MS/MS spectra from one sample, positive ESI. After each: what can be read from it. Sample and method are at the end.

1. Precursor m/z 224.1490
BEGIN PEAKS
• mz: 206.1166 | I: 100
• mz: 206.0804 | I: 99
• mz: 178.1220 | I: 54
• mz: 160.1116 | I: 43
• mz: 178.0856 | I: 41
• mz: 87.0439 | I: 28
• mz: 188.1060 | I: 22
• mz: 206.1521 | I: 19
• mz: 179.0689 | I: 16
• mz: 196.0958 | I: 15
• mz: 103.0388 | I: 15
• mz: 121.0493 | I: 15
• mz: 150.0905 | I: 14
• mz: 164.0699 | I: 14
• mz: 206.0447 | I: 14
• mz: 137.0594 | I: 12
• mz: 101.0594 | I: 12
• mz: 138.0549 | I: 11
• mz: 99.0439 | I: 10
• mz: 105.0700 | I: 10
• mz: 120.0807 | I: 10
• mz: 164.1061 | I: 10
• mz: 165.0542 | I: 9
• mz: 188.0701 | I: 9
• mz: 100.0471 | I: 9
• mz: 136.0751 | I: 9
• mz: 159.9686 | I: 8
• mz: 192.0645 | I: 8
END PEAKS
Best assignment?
Small ions: 121.0493 C4H9O4+. Formula: undetermined. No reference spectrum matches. Retention time: 129 s.

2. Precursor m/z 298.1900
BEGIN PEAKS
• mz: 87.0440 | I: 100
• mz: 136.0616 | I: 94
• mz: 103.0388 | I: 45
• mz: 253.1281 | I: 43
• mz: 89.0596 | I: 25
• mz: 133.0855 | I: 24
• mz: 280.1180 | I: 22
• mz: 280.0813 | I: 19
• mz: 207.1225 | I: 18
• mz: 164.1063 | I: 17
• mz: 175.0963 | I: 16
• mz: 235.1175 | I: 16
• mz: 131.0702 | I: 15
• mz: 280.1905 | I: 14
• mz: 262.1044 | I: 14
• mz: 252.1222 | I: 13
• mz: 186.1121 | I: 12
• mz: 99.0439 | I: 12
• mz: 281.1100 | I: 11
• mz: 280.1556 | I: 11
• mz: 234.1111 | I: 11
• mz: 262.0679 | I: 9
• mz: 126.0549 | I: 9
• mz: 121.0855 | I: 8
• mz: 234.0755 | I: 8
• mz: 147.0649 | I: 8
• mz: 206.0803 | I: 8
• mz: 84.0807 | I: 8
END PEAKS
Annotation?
Small ions: 164.1063 C10H14NO+, 89.0596 C4H9O2+, 87.0440 C4H7O2+, 84.0807 C5H10N+. Formula: undetermined. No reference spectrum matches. Retention time: 130 s.

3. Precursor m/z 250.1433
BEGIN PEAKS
• mz: 250.1435 | I: 100 | annotation: C14H20NO3+ (precursor)
• mz: 232.0960 | I: 14
• mz: 232.1324 | I: 12 | annotation: C14H18NO2+ (loss of H2O)
• mz: 215.0913 | I: 4
• mz: 204.1015 | I: 4 | annotation: C12H14NO2+ (loss of C2H6O)
• mz: 91.0540 | I: 4 | annotation: C7H7+ (loss of C7H13NO3)
• mz: 205.0965 | I: 3
• mz: 232.1520 | I: 3
• mz: 197.0801 | I: 2
• mz: 204.1374 | I: 2 | annotation: C13H18NO+ (loss of CH2O2)
• mz: 169.0857 | I: 2 | annotation: C9H13O3+ (loss of C5H7N)
• mz: 190.1214 | I: 2 | annotation: C12H16NO+ (loss of C2H4O2)
• mz: 155.0700 | I: 2 | annotation: C8H11O3+ (loss of C6H9N)
• mz: 159.0649 | I: 2
• mz: 214.1221 | I: 2 | annotation: C14H16NO+ (loss of 2 H2O)
• mz: 95.0490 | I: 2 | annotation: C6H7O+ (loss of C8H13NO2)
• mz: 206.1161 | I: 2
• mz: 109.0645 | I: 2 | annotation: C7H9O+ (loss of C7H11NO2)
• mz: 86.0598 | I: 2 | annotation: C4H8NO+ (loss of C10H12O2)
• mz: 169.1221 | I: 2 | annotation: C10H17O2+ (loss of C4H3NO)
• mz: 158.1171 | I: 2 | annotation: C8H16NO2+ (loss of C6H4O)
• mz: 151.0746 | I: 2 | annotation: C9H11O2+ (loss of C5H9NO)
• mz: 179.0697 | I: 2 | annotation: C10H11O3+ (loss of C4H9N)
• mz: 127.0749 | I: 2 | annotation: C7H11O2+ (loss of C7H9NO)
• mz: 186.0906 | I: 1 | annotation: C12H12NO+ (loss of C2H8O2)
• mz: 190.0842 | I: 1
• mz: 111.0801 | I: 1 | annotation: C7H11O+ (loss of C7H9NO2)
• mz: 113.0596 | I: 1 | annotation: C6H9O2+ (loss of C8H11NO)
END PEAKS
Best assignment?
Ion formula C14H20NO3+; adduct and structure open. Retention time: 130 s.

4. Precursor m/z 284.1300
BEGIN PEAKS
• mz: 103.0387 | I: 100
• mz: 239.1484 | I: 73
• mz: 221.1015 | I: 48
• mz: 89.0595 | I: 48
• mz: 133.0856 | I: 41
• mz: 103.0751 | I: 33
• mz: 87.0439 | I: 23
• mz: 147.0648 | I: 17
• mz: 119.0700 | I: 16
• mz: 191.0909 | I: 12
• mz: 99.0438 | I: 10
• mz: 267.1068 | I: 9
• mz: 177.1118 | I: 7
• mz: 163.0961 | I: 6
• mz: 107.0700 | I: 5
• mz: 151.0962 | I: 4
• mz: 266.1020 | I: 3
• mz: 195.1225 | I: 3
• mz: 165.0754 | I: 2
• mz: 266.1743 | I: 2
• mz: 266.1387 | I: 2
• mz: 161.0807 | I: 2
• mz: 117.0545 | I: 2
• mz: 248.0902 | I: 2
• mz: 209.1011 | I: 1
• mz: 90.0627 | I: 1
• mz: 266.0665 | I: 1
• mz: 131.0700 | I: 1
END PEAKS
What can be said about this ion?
Small ions: 119.0700 C5H11O3+, 107.0700 C4H11O3+, 103.0751 C5H11O2+, 103.0387 C4H7O3+, 99.0438 C5H7O2+, 89.0595 C4H9O2+, 87.0439 C4H7O2+. Formula: undetermined. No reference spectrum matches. Retention time: 140 s.

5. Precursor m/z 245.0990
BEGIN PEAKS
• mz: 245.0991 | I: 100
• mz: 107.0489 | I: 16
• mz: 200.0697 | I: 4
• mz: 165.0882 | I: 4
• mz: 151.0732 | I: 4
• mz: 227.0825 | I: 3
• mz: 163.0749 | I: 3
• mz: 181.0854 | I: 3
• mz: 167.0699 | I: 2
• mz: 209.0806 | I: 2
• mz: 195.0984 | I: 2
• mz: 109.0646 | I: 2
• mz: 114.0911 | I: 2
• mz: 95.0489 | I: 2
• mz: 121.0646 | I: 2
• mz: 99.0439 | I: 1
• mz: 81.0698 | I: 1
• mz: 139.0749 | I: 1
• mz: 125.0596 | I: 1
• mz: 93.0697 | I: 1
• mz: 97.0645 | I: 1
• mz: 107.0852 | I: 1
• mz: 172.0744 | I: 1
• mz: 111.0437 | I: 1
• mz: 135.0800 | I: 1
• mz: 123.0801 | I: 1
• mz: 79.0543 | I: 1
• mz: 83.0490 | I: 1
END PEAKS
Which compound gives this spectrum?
Small ions: 135.0800 C9H11O+, 121.0646 C8H9O+, 114.0911 C6H12NO+, 109.0646 C7H9O+, 107.0852 C8H11+, 107.0489 C7H7O+, 95.0489 C6H7O+, 93.0697 C7H9+, 83.0490 C5H7O+, 81.0698 C6H9+, 79.0543 C6H7+. Formula: undetermined. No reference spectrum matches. Retention time: 141 s.

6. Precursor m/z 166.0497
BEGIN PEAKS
• mz: 166.0495 | I: 100 | annotation: C8H8NO3+ (precursor)
• mz: 148.0753 | I: 8
• mz: 103.0387 | I: 8
• mz: 138.0909 | I: 7
• mz: 138.0546 | I: 7 | annotation: C7H8NO2+ (loss of CO)
• mz: 148.1116 | I: 6
• mz: 140.0338 | I: 4 | annotation: C6H6NO3+ (loss of C2H2)
• mz: 110.0598 | I: 4 | annotation: C6H8NO+ (loss of C2O2)
• mz: 123.0311 | I: 4 | annotation: C6H5NO2+•
• mz: 108.0441 | I: 3 | annotation: C6H6NO+ (loss of C2H2O2)
• mz: 80.0495 | I: 3 | annotation: C5H6N+ (loss of C3H2O3)
• mz: 151.0260 | I: 3 | annotation: C7H5NO3+•
• mz: 139.0581 | I: 2
• mz: 120.0804 | I: 2
• mz: 141.0417 | I: 2 | annotation: C6H7NO3+•
• mz: 148.0386 | I: 2 | annotation: C8H6NO2+ (loss of H2O)
• mz: 122.0599 | I: 2 | annotation: C7H8NO+ (loss of CO2)
• mz: 96.0442 | I: 2 | annotation: C5H6NO+ (loss of C3H2O2)
• mz: 103.0751 | I: 2
• mz: 149.0806 | I: 2
• mz: 124.0752 | I: 2
• mz: 83.0365 | I: 1
• mz: 92.0491 | I: 1 | annotation: C6H6N+ (loss of C2H2O3)
• mz: 82.0287 | I: 1 | annotation: C4H4NO+ (loss of C4H4O2)
• mz: 149.0598 | I: 1
• mz: 136.0389 | I: 1 | annotation: C7H6NO2+ (loss of CH2O)
• mz: 84.0442 | I: 1 | annotation: C4H6NO+ (loss of C4H2O2)
• mz: 126.0548 | I: 1
END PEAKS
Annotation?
Tentative composition C8H8NO3+. Retention time: 137 s.

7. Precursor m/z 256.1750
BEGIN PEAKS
• mz: 89.0595 | I: 100 | annotation: C4H9O2+ (loss of C6H17NO4)
• mz: 239.1483 | I: 74 | annotation: C10H23O6+ (loss of NH3)
• mz: 133.0855 | I: 71
• mz: 177.1116 | I: 10 | annotation: C8H17O4+ (loss of C2H9NO2)
• mz: 151.0961 | I: 6 | annotation: C6H15O4+ (loss of C4H11NO2)
• mz: 195.1221 | I: 5 | annotation: C8H19O5+ (loss of C2H7NO)
• mz: 107.0700 | I: 2
• mz: 87.0439 | I: 1
END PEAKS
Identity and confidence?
[M+NH4]+ of C10H22O6; best candidate, uncertain: pentaethylene glycol, OCCOCCOCCOCCOCCO. Retention time: 138 s.
Ranked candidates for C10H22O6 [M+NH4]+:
- pentaethylene glycol, OCCOCCOCCOCCOCCO: 51%
- none of these: 49%

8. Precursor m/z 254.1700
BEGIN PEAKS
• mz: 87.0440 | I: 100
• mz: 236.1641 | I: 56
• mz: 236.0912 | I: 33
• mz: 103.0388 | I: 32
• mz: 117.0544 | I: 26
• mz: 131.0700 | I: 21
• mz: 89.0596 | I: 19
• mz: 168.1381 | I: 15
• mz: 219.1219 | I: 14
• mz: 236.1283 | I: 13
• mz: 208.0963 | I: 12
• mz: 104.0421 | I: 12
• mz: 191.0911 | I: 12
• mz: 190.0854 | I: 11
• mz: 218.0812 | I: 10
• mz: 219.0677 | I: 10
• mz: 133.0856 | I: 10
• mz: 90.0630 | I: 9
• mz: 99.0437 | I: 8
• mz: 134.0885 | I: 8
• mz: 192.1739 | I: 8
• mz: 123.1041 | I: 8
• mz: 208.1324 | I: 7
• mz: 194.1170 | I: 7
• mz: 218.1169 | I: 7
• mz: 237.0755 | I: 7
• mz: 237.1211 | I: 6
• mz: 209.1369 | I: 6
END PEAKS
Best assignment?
Small ions: 89.0596 C4H9O2+. Formula: undetermined. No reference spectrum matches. Retention time: 135 s.
